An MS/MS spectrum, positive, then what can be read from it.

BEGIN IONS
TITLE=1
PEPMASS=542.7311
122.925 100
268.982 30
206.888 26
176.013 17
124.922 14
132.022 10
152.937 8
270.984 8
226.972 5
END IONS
Likely inorganic or metal-containing ion. Elutes at 14 s.

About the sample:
Source given for the study: food metagenome
Mass spectrometer: maXis
Sample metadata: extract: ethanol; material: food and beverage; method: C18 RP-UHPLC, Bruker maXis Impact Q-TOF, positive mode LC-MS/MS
Study: Global Foodomics dataset 3500
